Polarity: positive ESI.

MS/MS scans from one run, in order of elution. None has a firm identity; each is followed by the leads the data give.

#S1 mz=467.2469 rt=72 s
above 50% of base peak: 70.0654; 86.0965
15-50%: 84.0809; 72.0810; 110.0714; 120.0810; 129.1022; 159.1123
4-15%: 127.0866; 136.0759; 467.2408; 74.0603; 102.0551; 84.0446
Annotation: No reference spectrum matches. Ranked ion formulas (unconfirmed): C26H35N4O2S+ (score 0.14, explains 100%). Fragments with one fitting formula: 136.0759 C8H10NO+, 127.0866 C6H11N2O+, 120.0810 C8H10N+, 110.0714 C5H8N3+, 86.0965 C5H12N+, 84.0809 C5H10N+, 72.0810 C4H10N+, 70.0654 C4H8N+.

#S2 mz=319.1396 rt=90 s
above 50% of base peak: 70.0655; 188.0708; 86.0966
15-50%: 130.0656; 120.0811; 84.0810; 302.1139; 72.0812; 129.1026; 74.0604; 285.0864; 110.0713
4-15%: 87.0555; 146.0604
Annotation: [M+H]+ of C15H18N4O4; probably Asn-Trp, NC(=O)CC(N)C(=O)NC(Cc1c[nH]c2ccccc12)C(=O)O or a near isomer. Class: Carboxylic acids and derivatives. (p = 0.73).
Chance of each structure for C15H18N4O4 [M+H]+: Asn-Trp, NC(=O)CC(N)C(=O)NC(Cc1c[nH]c2ccccc12)C(=O)O: 0.73; other: 0.27

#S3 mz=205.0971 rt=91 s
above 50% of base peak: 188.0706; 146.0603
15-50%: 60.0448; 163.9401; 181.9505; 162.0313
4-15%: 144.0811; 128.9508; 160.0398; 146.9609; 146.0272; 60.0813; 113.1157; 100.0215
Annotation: [M+H]+ of C11H12N2O2; a weak lead is Tryptophan, NC(Cc1c[nH]c2ccccc12)C(=O)O or something close to it. A better scan would help confirm this. (p = 0.66).
Chance of each structure for C11H12N2O2 [M+H]+: Tryptophan, NC(Cc1c[nH]c2ccccc12)C(=O)O: 0.46; other: 0.54

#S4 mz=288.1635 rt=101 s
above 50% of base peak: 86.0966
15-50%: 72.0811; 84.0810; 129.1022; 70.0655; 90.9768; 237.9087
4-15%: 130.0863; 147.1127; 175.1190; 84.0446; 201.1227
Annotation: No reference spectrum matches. Ranked ion formulas (unconfirmed): C14H26NO3S+ (score 0.18, explains 51%). Fragments with one fitting formula: 147.1127 C6H15N2O2+, 130.0863 C6H12NO2+, 129.1022 C6H13N2O+, 86.0966 C5H12N+, 84.0810 C5H10N+, 84.0446 C4H6NO+, 72.0811 C4H10N+, 70.0655 C4H8N+.

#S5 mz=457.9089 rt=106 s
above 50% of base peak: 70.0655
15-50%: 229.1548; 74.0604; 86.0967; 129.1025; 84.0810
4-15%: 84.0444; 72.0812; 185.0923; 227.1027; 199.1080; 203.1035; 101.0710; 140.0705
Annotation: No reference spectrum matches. No confident formula. Fragments with one fitting formula: 129.1025 C6H13N2O+, 101.0710 C4H9N2O+, 86.0967 C5H12N+, 84.0810 C5H10N+, 84.0444 C4H6NO+, 74.0604 C3H8NO+, 72.0812 C4H10N+, 70.0655 C4H8N+.

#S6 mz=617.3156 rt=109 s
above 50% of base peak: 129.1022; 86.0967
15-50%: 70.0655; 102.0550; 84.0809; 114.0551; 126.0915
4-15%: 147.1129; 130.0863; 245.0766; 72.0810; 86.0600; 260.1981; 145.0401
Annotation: Likely formula C26H44N6O11 ([M+H]+, ion C26H45N6O11+). (p = 0.89).
Chance of each structure for C26H44N6O11 [M+H]+: CCC(C)C(NC(=O)C(CC(=O)O)NC(=O)C(CCC(=O)O)NC(=O)C(C)NC(C)=O)C(=O)NC(CCCCN)C(=O)O (in silico): 0.17; other: 0.83

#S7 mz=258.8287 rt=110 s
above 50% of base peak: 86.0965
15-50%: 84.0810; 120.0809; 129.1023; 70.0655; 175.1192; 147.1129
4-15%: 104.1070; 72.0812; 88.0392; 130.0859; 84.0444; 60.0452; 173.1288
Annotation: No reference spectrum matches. No confident formula.

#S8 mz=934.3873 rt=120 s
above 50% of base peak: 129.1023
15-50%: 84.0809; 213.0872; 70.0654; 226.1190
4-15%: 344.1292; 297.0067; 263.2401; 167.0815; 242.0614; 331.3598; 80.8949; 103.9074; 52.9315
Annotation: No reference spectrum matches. No confident formula. Fragments with one fitting formula: 129.1023 C6H13N2O+, 84.0809 C5H10N+, 70.0654 C4H8N+.

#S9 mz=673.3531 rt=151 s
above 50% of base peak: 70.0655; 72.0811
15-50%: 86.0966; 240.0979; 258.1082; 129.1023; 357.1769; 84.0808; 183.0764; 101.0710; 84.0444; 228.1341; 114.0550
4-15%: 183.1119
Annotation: Fragments: 258.1082 C10H16N3O5+, 240.0979 C10H14N3O4+, 129.1023 C6H13N2O+, 86.0966 C5H12N+, 72.0811 C4H10N+, 70.0655 C4H8N+. Ion formula probably C28H49N8O11+. (p = 0.71)

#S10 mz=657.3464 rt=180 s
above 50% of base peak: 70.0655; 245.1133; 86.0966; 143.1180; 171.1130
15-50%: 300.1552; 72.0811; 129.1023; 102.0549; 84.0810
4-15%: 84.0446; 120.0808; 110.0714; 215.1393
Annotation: Ion formula probably C29H49N6O11+. (p = 0.58)

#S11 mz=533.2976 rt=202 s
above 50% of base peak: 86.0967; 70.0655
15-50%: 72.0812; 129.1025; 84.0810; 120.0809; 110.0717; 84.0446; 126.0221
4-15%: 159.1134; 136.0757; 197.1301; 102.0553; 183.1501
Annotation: Likely formula C26H45NO8S ([M+H]+, ion C26H46NO8S+). What was isolated is the M+1 isotope of that ion. (p = 0.77)

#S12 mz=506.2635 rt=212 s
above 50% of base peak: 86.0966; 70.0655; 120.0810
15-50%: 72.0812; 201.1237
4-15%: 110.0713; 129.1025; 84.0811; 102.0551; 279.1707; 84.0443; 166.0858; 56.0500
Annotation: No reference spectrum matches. No confident formula. Fragments with one fitting formula: 129.1025 C6H13N2O+, 120.0810 C8H10N+, 110.0713 C5H8N3+, 102.0551 C4H8NO2+, 86.0966 C5H12N+, 84.0811 C5H10N+, 72.0812 C4H10N+, 70.0655 C4H8N+.

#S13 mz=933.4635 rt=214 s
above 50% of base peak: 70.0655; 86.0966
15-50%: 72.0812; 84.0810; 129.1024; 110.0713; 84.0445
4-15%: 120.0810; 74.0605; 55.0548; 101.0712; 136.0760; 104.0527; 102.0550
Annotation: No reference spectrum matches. No confident formula. Fragments with one fitting formula: 129.1024 C6H13N2O+, 120.0810 C8H10N+, 110.0713 C5H8N3+, 86.0966 C5H12N+, 84.0810 C5H10N+, 84.0445 C4H6NO+, 72.0812 C4H10N+, 70.0655 C4H8N+.

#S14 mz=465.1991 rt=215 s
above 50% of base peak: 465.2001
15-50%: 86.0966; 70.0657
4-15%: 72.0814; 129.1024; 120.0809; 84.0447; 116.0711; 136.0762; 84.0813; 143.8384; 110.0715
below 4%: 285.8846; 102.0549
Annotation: Likely formula C24H30N2O6 ([M+Na]+, ion C24H30N2NaO6+). This ion alone may not settle the call. (p = 0.77)

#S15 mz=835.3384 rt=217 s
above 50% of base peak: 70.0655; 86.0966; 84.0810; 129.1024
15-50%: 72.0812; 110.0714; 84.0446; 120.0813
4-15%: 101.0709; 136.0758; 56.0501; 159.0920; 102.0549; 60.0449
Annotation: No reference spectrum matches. No confident formula. Fragments with one fitting formula: 129.1024 C6H13N2O+, 120.0813 C8H10N+, 110.0714 C5H8N3+, 86.0966 C5H12N+, 84.0810 C5H10N+, 84.0446 C4H6NO+, 72.0812 C4H10N+, 70.0655 C4H8N+.

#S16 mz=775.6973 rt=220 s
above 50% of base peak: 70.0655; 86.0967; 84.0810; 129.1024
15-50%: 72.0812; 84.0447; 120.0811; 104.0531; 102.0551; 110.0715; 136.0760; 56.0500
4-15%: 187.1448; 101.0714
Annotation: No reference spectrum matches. No confident formula. Fragments with one fitting formula: 129.1024 C6H13N2O+, 120.0811 C8H10N+, 102.0551 C4H8NO2+, 86.0967 C5H12N+, 84.0810 C5H10N+, 84.0447 C4H6NO+, 72.0812 C4H10N+, 70.0655 C4H8N+.

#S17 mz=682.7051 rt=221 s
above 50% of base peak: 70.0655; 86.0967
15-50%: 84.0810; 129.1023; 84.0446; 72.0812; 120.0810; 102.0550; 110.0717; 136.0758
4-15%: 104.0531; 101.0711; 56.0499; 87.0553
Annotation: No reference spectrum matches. Ranked ion formulas (unconfirmed): C44H92NO3+ (score 0.18, explains 71%). Fragments with one fitting formula: 129.1023 C6H13N2O+, 120.0810 C8H10N+, 102.0550 C4H8NO2+, 86.0967 C5H12N+, 84.0810 C5H10N+, 84.0446 C4H6NO+, 72.0812 C4H10N+, 70.0655 C4H8N+.

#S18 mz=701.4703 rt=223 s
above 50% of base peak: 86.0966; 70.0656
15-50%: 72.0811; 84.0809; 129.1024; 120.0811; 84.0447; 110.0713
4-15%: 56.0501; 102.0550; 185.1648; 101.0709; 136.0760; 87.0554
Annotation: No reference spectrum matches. Ranked ion formulas (unconfirmed): C35H65N4O10+ (score 0.26, explains 91%). Fragments with one fitting formula: 129.1024 C6H13N2O+, 120.0811 C8H10N+, 110.0713 C5H8N3+, 86.0966 C5H12N+, 84.0809 C5H10N+, 84.0447 C4H6NO+, 72.0811 C4H10N+, 70.0656 C4H8N+.

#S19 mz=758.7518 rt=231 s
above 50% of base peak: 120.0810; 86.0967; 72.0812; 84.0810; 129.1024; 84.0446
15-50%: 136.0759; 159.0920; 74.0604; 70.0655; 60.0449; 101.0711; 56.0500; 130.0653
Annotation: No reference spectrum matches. No confident formula. Fragments with one fitting formula: 159.0920 C10H11N2+, 136.0759 C8H10NO+, 129.1024 C6H13N2O+, 120.0810 C8H10N+, 86.0967 C5H12N+, 84.0810 C5H10N+, 84.0446 C4H6NO+, 72.0812 C4H10N+.

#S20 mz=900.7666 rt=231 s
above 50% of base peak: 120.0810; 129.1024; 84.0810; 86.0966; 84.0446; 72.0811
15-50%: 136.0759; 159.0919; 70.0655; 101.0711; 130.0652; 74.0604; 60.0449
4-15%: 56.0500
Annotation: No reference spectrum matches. No confident formula. Fragments with one fitting formula: 159.0919 C10H11N2+, 136.0759 C8H10NO+, 129.1024 C6H13N2O+, 120.0810 C8H10N+, 86.0966 C5H12N+, 84.0810 C5H10N+, 84.0446 C4H6NO+, 72.0811 C4H10N+.

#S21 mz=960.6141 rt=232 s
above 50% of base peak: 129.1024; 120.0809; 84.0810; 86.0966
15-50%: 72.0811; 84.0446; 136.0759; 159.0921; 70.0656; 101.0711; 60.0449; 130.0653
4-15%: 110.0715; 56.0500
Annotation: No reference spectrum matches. No confident formula. Fragments with one fitting formula: 159.0921 C10H11N2+, 136.0759 C8H10NO+, 129.1024 C6H13N2O+, 120.0809 C8H10N+, 86.0966 C5H12N+, 84.0810 C5H10N+, 84.0446 C4H6NO+, 72.0811 C4H10N+.

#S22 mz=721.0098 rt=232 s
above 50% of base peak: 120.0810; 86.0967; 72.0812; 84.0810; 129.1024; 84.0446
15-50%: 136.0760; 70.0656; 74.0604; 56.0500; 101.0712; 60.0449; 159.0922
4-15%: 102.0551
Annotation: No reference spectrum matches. No confident formula. Fragments with one fitting formula: 136.0760 C8H10NO+, 129.1024 C6H13N2O+, 120.0810 C8H10N+, 86.0967 C5H12N+, 84.0810 C5H10N+, 84.0446 C4H6NO+, 72.0812 C4H10N+, 70.0656 C4H8N+.

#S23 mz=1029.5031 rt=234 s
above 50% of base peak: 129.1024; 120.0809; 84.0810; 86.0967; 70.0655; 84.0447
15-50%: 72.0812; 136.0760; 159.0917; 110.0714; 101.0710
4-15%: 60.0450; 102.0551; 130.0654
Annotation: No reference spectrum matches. No confident formula. Fragments with one fitting formula: 136.0760 C8H10NO+, 129.1024 C6H13N2O+, 120.0809 C8H10N+, 86.0967 C5H12N+, 84.0810 C5H10N+, 84.0447 C4H6NO+, 72.0812 C4H10N+, 70.0655 C4H8N+.

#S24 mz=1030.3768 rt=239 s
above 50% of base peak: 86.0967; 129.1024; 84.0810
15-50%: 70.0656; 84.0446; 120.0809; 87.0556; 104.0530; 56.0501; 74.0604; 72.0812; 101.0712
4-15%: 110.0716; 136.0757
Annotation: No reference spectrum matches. No confident formula. Fragments with one fitting formula: 129.1024 C6H13N2O+, 120.0809 C8H10N+, 87.0556 C3H7N2O+, 86.0967 C5H12N+, 84.0810 C5H10N+, 84.0446 C4H6NO+, 70.0656 C4H8N+, 56.0501 C3H6N+.

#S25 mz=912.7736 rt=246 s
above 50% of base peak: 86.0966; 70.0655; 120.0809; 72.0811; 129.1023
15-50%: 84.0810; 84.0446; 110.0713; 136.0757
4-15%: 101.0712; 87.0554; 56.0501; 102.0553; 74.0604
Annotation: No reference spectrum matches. No confident formula. Fragments with one fitting formula: 129.1023 C6H13N2O+, 120.0809 C8H10N+, 110.0713 C5H8N3+, 86.0966 C5H12N+, 84.0810 C5H10N+, 84.0446 C4H6NO+, 72.0811 C4H10N+, 70.0655 C4H8N+.

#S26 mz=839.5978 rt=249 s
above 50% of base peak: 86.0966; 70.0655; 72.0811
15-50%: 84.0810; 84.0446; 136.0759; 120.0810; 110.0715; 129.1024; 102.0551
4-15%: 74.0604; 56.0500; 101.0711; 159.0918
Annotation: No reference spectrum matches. No confident formula. Fragments with one fitting formula: 136.0759 C8H10NO+, 120.0810 C8H10N+, 110.0715 C5H8N3+, 86.0966 C5H12N+, 84.0810 C5H10N+, 84.0446 C4H6NO+, 72.0811 C4H10N+, 70.0655 C4H8N+.

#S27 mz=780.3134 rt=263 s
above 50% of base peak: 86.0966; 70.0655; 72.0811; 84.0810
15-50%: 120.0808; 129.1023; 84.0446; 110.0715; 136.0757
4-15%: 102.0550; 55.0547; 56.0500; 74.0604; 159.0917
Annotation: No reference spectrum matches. No confident formula. Fragments with one fitting formula: 129.1023 C6H13N2O+, 120.0808 C8H10N+, 110.0715 C5H8N3+, 86.0966 C5H12N+, 84.0810 C5H10N+, 84.0446 C4H6NO+, 72.0811 C4H10N+, 70.0655 C4H8N+.

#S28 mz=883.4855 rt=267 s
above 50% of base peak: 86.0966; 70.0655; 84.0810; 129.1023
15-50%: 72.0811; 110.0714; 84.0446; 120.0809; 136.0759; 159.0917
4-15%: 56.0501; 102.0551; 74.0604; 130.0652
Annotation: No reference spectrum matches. No confident formula. Fragments with one fitting formula: 129.1023 C6H13N2O+, 120.0809 C8H10N+, 110.0714 C5H8N3+, 86.0966 C5H12N+, 84.0810 C5H10N+, 84.0446 C4H6NO+, 72.0811 C4H10N+, 70.0655 C4H8N+.

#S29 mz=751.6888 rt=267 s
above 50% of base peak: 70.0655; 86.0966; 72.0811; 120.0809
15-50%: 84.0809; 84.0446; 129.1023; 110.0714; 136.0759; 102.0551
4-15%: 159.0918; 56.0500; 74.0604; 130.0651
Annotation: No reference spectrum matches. No confident formula. Fragments with one fitting formula: 129.1023 C6H13N2O+, 120.0809 C8H10N+, 110.0714 C5H8N3+, 86.0966 C5H12N+, 84.0809 C5H10N+, 84.0446 C4H6NO+, 72.0811 C4H10N+, 70.0655 C4H8N+.
